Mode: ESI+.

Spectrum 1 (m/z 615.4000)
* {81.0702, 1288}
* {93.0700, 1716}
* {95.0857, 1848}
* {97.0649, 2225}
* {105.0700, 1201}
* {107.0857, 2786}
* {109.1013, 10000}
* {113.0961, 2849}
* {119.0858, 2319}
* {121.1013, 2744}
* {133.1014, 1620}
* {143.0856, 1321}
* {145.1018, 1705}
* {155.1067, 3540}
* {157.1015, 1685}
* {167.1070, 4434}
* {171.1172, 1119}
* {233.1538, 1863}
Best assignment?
Low-mass fragments fit 171.1172 C13H15+, 167.1070 C10H15O2+, 157.1015 C12H13+, 155.1067 C9H15O2+, 145.1018 C11H13+, 143.0856 C11H11+, 133.1014 C10H13+, 121.1013 C9H13+, 119.0858 C9H11+, 113.0961 C7H13O+, 109.1013 C8H13+, 107.0857 C8H11+, 105.0700 C8H9+, 97.0649 C6H9O+, 95.0857 C7H11+, 93.0700 C7H9+, 81.0702 C6H9+. Tentative formulas, best first: C35H55N2O7+, score 0.18; C31H61NaO8P+, score 0.15. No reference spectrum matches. Elutes at 10.7 min.

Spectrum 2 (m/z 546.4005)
* {85.1014, 2394} C6H13+
* {89.0599, 10000}
* {93.0702, 416} C7H9+
* {119.0859, 597} C9H11+
* {121.0647, 3289} C8H9O+
* {133.0860, 6582}
* {135.0805, 505} C9H11O+
* {147.0811, 1316} C10H11O+
* {149.0967, 428} C10H13O+
* {165.0911, 2646} C10H13O2+
* {177.1123, 2148}
* {209.1172, 1417} C12H17O3+
* {247.2058, 2834} C17H27O+
* {291.2321, 3218} C19H31O2+
* {335.2585, 586}
* {403.2321, 2240} C20H35O8+ loss of C9H21N
* {447.3485, 914} C28H47O4+ loss of CH9NO4
* {529.3734, 2275} C29H53O8+ loss of NH3
Which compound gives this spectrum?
Tentatively CCCCCCCCCc1ccc(OCCOCCOCCOCCOCCOCCOCCO)cc1 or a related isomer (C29H52O8, [M+NH4]+). Likely class: Benzene and substituted derivatives. Confidence 0.52. Elutes at 10.7 min.
Chance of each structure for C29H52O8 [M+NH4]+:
22% CCCCCCCCCc1ccc(OCCOCCOCCOCCOCCOCCOCCO)cc1
18% CCCCCCC(C)(C)c1ccc(OCCOCCOCCOCCOCCOCCOCCO)cc1
60% not listed

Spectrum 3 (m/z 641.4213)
* {107.0854, 4824} C8H11+
* {119.0855, 5703} C9H11+
* {121.1015, 6724} C9H13+
* {133.1015, 4800} C10H13+
* {143.0859, 4690} C11H11+
* {145.1017, 5386} C11H13+
* {151.0755, 3840} C9H11O2+
* {157.1016, 7070} C12H13+
* {159.1172, 4343} C12H15+
* {165.0910, 6572} C10H13O2+
* {171.1174, 6646} C13H15+
* {183.1170, 4260} C14H15+
* {197.1320, 4192} C15H17+
* {203.1432, 6724} C14H19O+
* {215.1436, 5962} C15H19O+
* {221.1542, 6348} C14H21O2+
* {549.3575, 10000} C35H49O5+ loss of C7H8
* {641.4224, 9995} C42H57O5+ (precursor)
Which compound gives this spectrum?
Ion formula C42H57O5+; adduct and structure open. Likely class: Prenol lipids. Confidence 0.95. Elutes at 10.3 min.
Chance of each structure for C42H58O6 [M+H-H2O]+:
23% Fucoxanthin, CC(=O)OC1CC(C)(C)C(=C=CC(C)=CC=CC(C)=CC=CC=C(C)C=CC=C(C)C(=O)CC23OC2(C)CC(O)CC3(C)C)C(C)(O)C1
77% not listed

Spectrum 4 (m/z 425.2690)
* {81.0701, 583} C6H9+
* {95.0491, 883} C6H7O+
* {105.0699, 1099} C8H9+
* {107.0856, 321}
* {109.1013, 10000} C8H13+
* {119.0856, 911} C9H11+
* {121.0647, 311}
* {135.0804, 770} C9H11O+
* {137.0964, 294}
* {143.0855, 448} C11H11+
* {145.1013, 499} C11H13+
* {157.1014, 299}
* {159.0807, 1184} C11H11O+
* {179.1068, 501} C11H15O2+
* {199.1117, 327}
* {209.1323, 339}
* {227.1434, 566} C16H19O+ loss of C11H18O3
* {255.1379, 522} C17H19O2+ loss of C10H18O2
What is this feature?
Tentatively Apo-10a(2)-fucoxanthinal, CC(C=CC=O)=CC=CC=C(C)C=CC=C(C)C(=O)CC12OC1(C)CC(O)CC2(C)C or a related isomer (C27H36O4, [M+H]+). Likely class: Prenol lipids. Confidence 0.51. Elutes at 10.0 min.
Chance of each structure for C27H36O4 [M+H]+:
40% Apo-10a(2)-fucoxanthinal, CC(C=CC=O)=CC=CC=C(C)C=CC=C(C)C(=O)CC12OC1(C)CC(O)CC2(C)C
5% CC(C=CC=O)=CC=CC=C(C)C=CC=C(C)C(=O)CC(=O)C1(C)CC(O)CC1(C)C (in silico)
55% not listed

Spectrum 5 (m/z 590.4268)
* {85.1014, 2297} C6H13+
* {87.0442, 1460} C4H7O2+
* {89.0598, 10000}
* {121.0650, 2406} C8H9O+
* {131.0704, 337}
* {133.0860, 7432}
* {147.0810, 1159} C10H11O+
* {165.0913, 2094} C10H13O2+
* {177.1124, 1835}
* {209.1176, 993} C12H17O3+
* {247.2057, 2668} C17H27O+
* {255.1585, 296}
* {273.2208, 286}
* {291.2315, 3672} C19H31O2+
* {335.2584, 944}
* {447.2637, 1115}
* {447.3464, 330}
* {573.4040, 1656}
What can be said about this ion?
Tentatively CCCCCCCCCc1ccc(OCCOCCOCCOCCOCCOCCOCCOCCO)cc1 or a related isomer (C31H56O9, [M+NH4]+). Confidence 0.52. Elutes at 10.7 min.
Chance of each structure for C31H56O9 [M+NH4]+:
30% CCCCCCCCCc1ccc(OCCOCCOCCOCCOCCOCCOCCOCCO)cc1
20% CCCCCCC(C)(C)c1ccc(OCCOCCOCCOCCOCCOCCOCCOCCO)cc1
50% not listed

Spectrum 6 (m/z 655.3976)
* {109.0264, 279} C4H6NaO2+
* {329.1878, 121} C22H26NaO+
* {337.1768, 168} C20H26NaO3+
* {351.1943, 491} C21H28NaO3+
* {395.2216, 135} C25H31O4+
* {399.2236, 67}
* {409.2370, 179} C26H33O4+
* {443.2564, 1815} C28H36NaO3+
* {483.2865, 123} C31H40NaO3+ loss of C9H16O3
* {491.2761, 309} C29H40NaO5+ loss of C11H16O
* {501.2979, 1323} C31H42NaO4+ loss of C9H14O2
* {505.2929, 561} C30H42NaO5+ loss of C10H14O
* {549.3198, 286}
* {563.3365, 551}
* {578.1667, 221}
* {595.1691, 190}
* {597.3563, 3022}
* {655.3981, 10000} C40H56NaO6+ (precursor)
Annotation?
Likely formula C40H56O6 ([M+Na]+, ion C40H56NaO6+). Confidence 0.84. Elutes at 10.6 min.

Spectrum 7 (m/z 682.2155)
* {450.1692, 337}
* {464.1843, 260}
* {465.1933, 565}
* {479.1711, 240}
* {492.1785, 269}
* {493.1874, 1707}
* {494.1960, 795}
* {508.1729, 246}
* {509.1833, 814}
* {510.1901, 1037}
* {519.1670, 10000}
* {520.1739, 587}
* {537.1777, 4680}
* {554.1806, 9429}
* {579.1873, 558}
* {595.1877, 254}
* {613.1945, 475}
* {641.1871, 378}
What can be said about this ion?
Tentative formulas, best first: C34H36NO14+, score 0.12. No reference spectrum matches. Elutes at 10.4 min.

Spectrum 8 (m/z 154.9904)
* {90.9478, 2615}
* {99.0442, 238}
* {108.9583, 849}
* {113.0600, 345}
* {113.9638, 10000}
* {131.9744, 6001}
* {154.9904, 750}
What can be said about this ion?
Likely inorganic or metal-containing ion. Confidence 0.80. Elutes at 10.1 min.

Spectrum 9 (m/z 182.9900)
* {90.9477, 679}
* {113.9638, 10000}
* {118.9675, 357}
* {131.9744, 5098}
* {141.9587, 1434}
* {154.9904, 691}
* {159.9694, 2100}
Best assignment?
Likely inorganic or metal-containing ion. Confidence 0.80. Elutes at 10.0 min.

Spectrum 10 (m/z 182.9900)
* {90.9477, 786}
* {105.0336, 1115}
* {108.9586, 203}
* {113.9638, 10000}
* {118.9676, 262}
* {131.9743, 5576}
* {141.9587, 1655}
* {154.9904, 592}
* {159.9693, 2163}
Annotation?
Likely inorganic or metal-containing ion. Confidence 0.80. Elutes at 9.6 min.

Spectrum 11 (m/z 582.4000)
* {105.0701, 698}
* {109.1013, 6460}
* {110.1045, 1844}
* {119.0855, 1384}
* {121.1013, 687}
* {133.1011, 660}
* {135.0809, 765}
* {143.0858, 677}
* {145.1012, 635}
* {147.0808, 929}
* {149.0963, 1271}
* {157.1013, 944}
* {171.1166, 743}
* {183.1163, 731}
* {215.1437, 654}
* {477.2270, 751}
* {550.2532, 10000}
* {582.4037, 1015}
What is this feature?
Low-mass fragments fit 171.1166 C13H15+, 157.1013 C12H13+, 149.0963 C10H13O+, 145.1012 C11H13+, 143.0858 C11H11+, 135.0809 C9H11O+, 133.1011 C10H13+, 121.1013 C9H13+, 119.0855 C9H11+, 109.1013 C8H13+, 105.0701 C8H9+. Formula: undetermined. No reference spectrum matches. Elutes at 10.7 min.

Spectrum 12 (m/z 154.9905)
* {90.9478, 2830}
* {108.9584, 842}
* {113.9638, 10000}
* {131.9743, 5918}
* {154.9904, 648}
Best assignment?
Likely inorganic or metal-containing ion. Confidence 0.80. Elutes at 9.6 min.

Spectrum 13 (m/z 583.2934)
* {93.0700, 173} C7H9+
* {105.0703, 234} C8H9+
* {109.1013, 157} C8H13+
* {119.0861, 259} C9H11+
* {143.0857, 168} C11H11+
* {157.1014, 187} C12H13+
* {165.0918, 157} C10H13O2+
* {221.1542, 211} C14H21O2+
* {491.3465, 544}
* {503.2440, 159} C32H31N4O2+ loss of C2H8O3
* {509.2567, 810}
* {537.2516, 1091}
* {539.2664, 1625} C32H35N4O4+ loss of C2H4O
* {550.2597, 227} C33H34N4O4+•
* {551.2603, 185}
* {555.3030, 199}
* {565.2513, 172}
* {583.2940, 10000} C34H39N4O5+ (precursor)
Annotation?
Likely formula C34H38N4O5 ([M+H]+, ion C34H39N4O5+). Likely class: Tetrapyrroles and derivatives. A better scan would help confirm this. Confidence 0.84. Elutes at 10.6 min.
Chance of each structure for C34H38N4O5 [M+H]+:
33% COC(=O)CCC1=C(C)c2cc3cc(C)c(cc4[nH]c(cc5nc(cc1n2)C(CCC(=O)OC)=C5C)c(C)c4C(C)O)[nH]3
12% COC(=O)CCC1=C(C)c2cc3[nH]c(cc3C)cc3[nH]c(cc4nc(cc1n2)C(CCC(=O)OC)=C4C)c(C(C)O)c3C
55% not listed

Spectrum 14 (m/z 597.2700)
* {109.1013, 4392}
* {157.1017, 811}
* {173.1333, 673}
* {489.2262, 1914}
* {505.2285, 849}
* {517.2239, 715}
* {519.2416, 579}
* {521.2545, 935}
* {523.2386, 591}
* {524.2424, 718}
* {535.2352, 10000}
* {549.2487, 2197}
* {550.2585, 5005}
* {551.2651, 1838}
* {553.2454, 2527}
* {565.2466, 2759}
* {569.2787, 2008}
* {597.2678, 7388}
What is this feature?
Neutral losses: CH2O2 to 551.2651. Low-mass fragments fit 157.1017 C12H13+, 109.1013 C8H13+. Formula: undetermined. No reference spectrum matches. Elutes at 10.6 min.

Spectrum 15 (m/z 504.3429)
* {86.0966, 1812} C5H12N+
* {104.1071, 8291} C5H14NO+
* {146.9821, 612} C2H5NaO4P+
* {445.2695, 10000} C21H43NaO6P+ loss of C3H9N
* {504.3401, 2391} C24H52NNaO6P+ (precursor)
Identity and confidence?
Tentatively the lipid LPC O-16:0 (C24H52NO6P, [M+Na]+). Confidence 0.64. Elutes at 10.4 min.

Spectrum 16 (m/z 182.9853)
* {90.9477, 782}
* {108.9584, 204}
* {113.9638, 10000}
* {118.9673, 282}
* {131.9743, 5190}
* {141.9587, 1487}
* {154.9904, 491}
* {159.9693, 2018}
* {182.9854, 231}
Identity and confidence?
Likely inorganic or metal-containing ion. Confidence 0.80. Elutes at 9.7 min.

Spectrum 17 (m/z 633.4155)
* {83.0858, 3071} C6H11+
* {95.0857, 1026} C7H11+
* {97.0649, 1530} C6H9O+
* {105.0701, 988} C8H9+
* {107.0857, 2390} C8H11+
* {109.1013, 10000} C8H13+
* {119.0857, 1393} C9H11+
* {125.0962, 1076} C8H13O+
* {137.0963, 893} C9H13O+
* {145.1013, 1252} C11H13+
* {157.1016, 1209} C12H13+
* {161.0964, 966} C11H13O+
* {171.1172, 1138} C13H15+
* {181.1227, 917} C11H17O2+
* {197.1325, 904} C15H17+
* {209.1333, 851} C16H17+
* {298.1928, 1162} C20H26O2+•
* {615.4052, 1320} C40H55O5+ loss of H2O
Which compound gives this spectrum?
Tentatively 19'-Hydroxyfucoxanthinol, CC(C=CC=C(C=C=C1C(C)(C)CC(O)CC1(C)O)CO)=CC=CC=C(C)C=CC=C(C)C(=O)CC12OC1(C)CC(O)CC2(C)C or a related isomer (C40H56O6, [M+H]+). Likely class: Prenol lipids. Confidence 0.50. Elutes at 10.6 min.

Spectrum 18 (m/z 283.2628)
* {81.0701, 6807} C6H9+
* {83.0857, 8013} C6H11+
* {85.1013, 5723} C6H13+ loss of C12H22O2
* {93.0700, 4324} C7H9+ loss of C11H26O2
* {95.0856, 7295} C7H11+ loss of C11H24O2
* {97.0649, 3621} C6H9O+ loss of C12H26O
* {97.1013, 7480} C7H13+ loss of C11H22O2
* {107.0856, 5049} C8H11+ loss of C10H24O2
* {109.1013, 4663} C8H13+ loss of C10H22O2
* {121.1013, 6963} C9H13+ loss of C9H22O2
* {135.1170, 7856} C10H15+ loss of C8H20O2
* {139.1119, 3452} C9H15O+ loss of C9H20O
* {149.1327, 5649} C11H17+ loss of C7H18O2
* {163.1484, 4304}
* {177.1639, 3188}
* {242.2845, 10000}
* {247.2422, 6421} C18H31+ loss of 2 H2O
* {265.2525, 4023} C18H33O+ loss of H2O
Best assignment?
Likely formula C18H34O2 ([M+H]+, ion C18H35O2+). Confidence 0.75. Elutes at 10.6 min.

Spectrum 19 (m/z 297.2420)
* {79.0546, 1945} C6H7+
* {81.0700, 4814} C6H9+
* {83.0858, 2920} C6H11+
* {93.0701, 3535} C7H9+
* {95.0858, 5366} C7H11+
* {107.0857, 4248} C8H11+ loss of C10H22O3
* {109.1013, 3062} C8H13+ loss of C10H20O3
* {121.1013, 3315} C9H13+ loss of C9H20O3
* {135.0805, 1017} C9H11O+ loss of C9H22O2
* {135.1171, 4395} C10H15+ loss of C8H18O3
* {147.1170, 1077} C11H15+ loss of C7H18O3
* {153.1272, 7822} C10H17O+ loss of C8H16O2
* {183.1385, 5278} C11H19O2+ loss of C7H14O
* {205.1228, 10000}
* {251.2362, 1122} C17H31O+ loss of CH2O2
* {261.2219, 2224} C18H29O+ loss of 2 H2O
* {279.2318, 8350} C18H31O2+ loss of H2O
* {297.2390, 1022}
What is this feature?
Ion formula C18H33O3+; adduct and structure open. Confidence 1.00. Elutes at 10.6 min.

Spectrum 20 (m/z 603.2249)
* {429.2085, 290} C29H25N4+ loss of C6H6O6
* {471.2194, 524} C31H27N4O+ loss of C4H4O5
* {482.2145, 430}
* {483.1834, 722}
* {484.1898, 842}
* {488.2221, 314} C33H30NO3+ loss of C2HN3O3
* {497.1998, 692} C34H27NO3+•
* {498.2058, 4336} C34H28NO3+ loss of CH3N3O3
* {499.2134, 3789}
* {512.1851, 463} C34H26NO4+ loss of CH5N3O2
* {520.2106, 414}
* {525.1927, 483} C33H25N4O3+ loss of C2H6O3
* {526.2003, 530}
* {527.2084, 6470} C33H27N4O3+ loss of C2H4O3
* {529.1880, 875} C32H25N4O4+ loss of C3H6O2
* {543.2031, 552} C33H27N4O4+ loss of C2H4O2
* {544.2111, 402}
* {603.2250, 10000} C35H31N4O6+ (precursor)
Best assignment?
Ion formula probably C35H31N4O6+. Confidence 0.57. Elutes at 10.5 min.
Chance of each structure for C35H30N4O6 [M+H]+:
46% C=CC1=C(C)C2=NC1=CC1=C(C)C3=C(O)C(O)(C(=O)OC)C(=C4N=C(C=c5[nH]c(c(C=C)c5C)=C2)C(C)=C4C=CC(=O)O)C3=N1
54% not listed

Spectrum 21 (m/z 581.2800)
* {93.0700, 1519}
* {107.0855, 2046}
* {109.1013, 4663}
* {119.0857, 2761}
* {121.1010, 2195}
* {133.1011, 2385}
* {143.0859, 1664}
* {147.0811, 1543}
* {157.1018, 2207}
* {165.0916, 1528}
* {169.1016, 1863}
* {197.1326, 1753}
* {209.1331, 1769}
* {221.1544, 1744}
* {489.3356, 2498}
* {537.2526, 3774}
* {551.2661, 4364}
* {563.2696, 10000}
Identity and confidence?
Neutral losses: H2O to 563.2696. Low-mass fragments fit 169.1016 C13H13+, 165.0916 C10H13O2+, 157.1018 C12H13+, 143.0859 C11H11+, 133.1011 C10H13+, 121.1010 C9H13+, 119.0857 C9H11+, 109.1013 C8H13+, 107.0855 C8H11+, 93.0700 C7H9+. Formula: undetermined. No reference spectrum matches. Elutes at 10.7 min.

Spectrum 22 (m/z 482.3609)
* {86.0966, 950} C5H12N+
* {104.1071, 10000} C5H14NO+
* {125.0000, 579} C2H6O4P+
* {184.0736, 1384} C5H15NO4P+
* {482.3611, 1898} C24H53NO6P+ (precursor)
What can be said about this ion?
Likely the lipid LPC O-16:0 (C24H52NO6P, [M+H]+). Confidence 0.84. Elutes at 10.3 min.

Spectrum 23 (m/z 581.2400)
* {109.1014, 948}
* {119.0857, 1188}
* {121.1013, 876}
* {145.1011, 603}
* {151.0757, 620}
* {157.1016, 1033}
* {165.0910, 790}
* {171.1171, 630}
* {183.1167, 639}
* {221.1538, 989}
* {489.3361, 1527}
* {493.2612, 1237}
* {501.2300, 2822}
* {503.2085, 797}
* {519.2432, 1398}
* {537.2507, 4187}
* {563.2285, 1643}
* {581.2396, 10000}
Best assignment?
Neutral losses: H2O to 563.2285, CO2 to 537.2507. Low-mass fragments fit 171.1171 C13H15+, 157.1016 C12H13+, 151.0757 C9H11O2+, 145.1011 C11H13+, 121.1013 C9H13+, 119.0857 C9H11+, 109.1014 C8H13+. Tentative formulas, best first: C20H41N2O17+, score 0.41; C33H33N4O6+, score 0.25. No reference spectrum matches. Elutes at 10.7 min.

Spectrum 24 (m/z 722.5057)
* {85.1013, 2434} C6H13+
* {87.0442, 2289} C4H7O2+
* {89.0599, 10000} C4H9O2+
* {121.0648, 1251} C8H9O+
* {131.0706, 647} C6H11O3+
* {133.0862, 6548} C6H13O3+
* {135.0811, 349}
* {147.0807, 607} C10H11O+
* {165.0911, 1124} C10H13O2+
* {175.0969, 560} C8H15O4+
* {177.1121, 2428} C8H17O4+
* {184.0742, 328}
* {247.2059, 2830} C17H27O+
* {273.2232, 344}
* {291.2325, 2886} C19H31O2+
* {447.3474, 1237}
* {449.0294, 356}
* {722.5058, 519} C37H72NO12+ (precursor)
What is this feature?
Tentatively CCCCCCCCCc1ccc(OCCOCCOCCOCCOCCOCCOCCOCCOCCOCCOCCO)cc1 or a related isomer (C37H68O12, [M+NH4]+). Likely class: Phenol ethers. Confidence 0.52. Elutes at 10.6 min.
Chance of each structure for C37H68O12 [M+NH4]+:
37% CCCCCCCCCc1ccc(OCCOCCOCCOCCOCCOCCOCCOCCOCCOCCOCCO)cc1
11% CCCCCCC(C)(C)c1ccc(OCCOCCOCCOCCOCCOCCOCCOCCOCCOCCOCCO)cc1
6% CCC(C)CCC(CC)c1ccc(OCCOCCOCCOCCOCCOCCOCCOCCOCCOCCOCCO)cc1
46% not listed

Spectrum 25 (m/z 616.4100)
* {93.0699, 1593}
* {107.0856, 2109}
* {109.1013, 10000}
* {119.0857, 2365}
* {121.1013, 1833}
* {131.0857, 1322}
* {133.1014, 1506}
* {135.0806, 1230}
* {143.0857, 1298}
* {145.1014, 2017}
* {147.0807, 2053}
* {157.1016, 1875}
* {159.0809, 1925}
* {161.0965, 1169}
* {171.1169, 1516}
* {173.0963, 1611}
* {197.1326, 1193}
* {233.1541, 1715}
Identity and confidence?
Ion formula probably C40H55O5+. The selected precursor is its M+1 isotope peak. Confidence 0.64. Elutes at 10.6 min.

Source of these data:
Source given for the study: environmental samples
MS platform: Q Exactive
This injection: extract: PPL solid-phase extraction, methanol elution; method: C18 reverse phase, positive ESI, Q Exactive; material: seawater dissolved organic matter
Study: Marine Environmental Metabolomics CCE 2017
